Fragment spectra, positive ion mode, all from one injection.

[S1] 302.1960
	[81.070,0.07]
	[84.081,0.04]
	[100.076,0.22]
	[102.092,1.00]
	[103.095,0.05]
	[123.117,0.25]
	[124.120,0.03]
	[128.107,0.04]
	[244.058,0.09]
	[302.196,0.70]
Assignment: Tentatively CC1(C)CC(OC(=O)CCC(=O)O)CC(C)(C)N1CCO (C15H27NO5, [M+H]+). RT = 0.7 min.
Peak assignments: m/z 81.070 C6H9+ | m/z 100.076 C5H10NO+ | m/z 102.092 C5H12NO+ | m/z 123.117 C9H15+ | m/z 302.196 C15H28NO5+ (precursor)
Candidates for C15H27NO5 [M+H]+, with the chance of each: CC1(C)CC(OC(=O)CCC(=O)O)CC(C)(C)N1CCO 0.64 | CC1(C)CC(O)CC(C)(C)N1CCOC(=O)CCC(=O)O 0.05 | CCON1C(C)(C)CC(OC(=O)CCC(=O)O)CC1(C)C 0.04 | CC(O)N1C(C)(C)CC(OC(=O)CCC(=O)O)CC1(C)C 0.03 | none of these 0.24

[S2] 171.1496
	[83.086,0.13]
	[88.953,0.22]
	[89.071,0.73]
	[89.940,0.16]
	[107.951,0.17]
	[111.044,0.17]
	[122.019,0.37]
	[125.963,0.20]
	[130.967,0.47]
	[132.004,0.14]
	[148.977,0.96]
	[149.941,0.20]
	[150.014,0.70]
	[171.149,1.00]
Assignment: Ion formula probably C9H19N2O+. The call may need more than this one scan. Much of the strong signal is not assigned to this ion. RT = 0.7 min

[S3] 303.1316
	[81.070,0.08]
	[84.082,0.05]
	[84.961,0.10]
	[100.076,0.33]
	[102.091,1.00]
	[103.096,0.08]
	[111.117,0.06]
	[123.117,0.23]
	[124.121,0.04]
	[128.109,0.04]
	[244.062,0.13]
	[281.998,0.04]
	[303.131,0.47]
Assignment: Ion formula probably C14H20N2NaO4+. Likely class: Carboxylic acids and derivatives. This ion alone may not settle the call. RT = 0.7 min.
Peak assignments: m/z 81.070 C6H9+ | m/z 84.082 C5H10N+ | m/z 100.076 C5H10NO+ | m/z 102.091 C5H12NO+ | m/z 111.117 C8H15+ | m/z 123.117 C9H15+ | m/z 303.131 C14H20N2NaO4+ (precursor)

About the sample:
Species: Zea mays
Mass spectrometer: Q-Exactive
Preparation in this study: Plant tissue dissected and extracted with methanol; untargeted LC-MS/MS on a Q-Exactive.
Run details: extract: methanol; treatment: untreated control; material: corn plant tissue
Title: Corn-Bacillus Interaction V
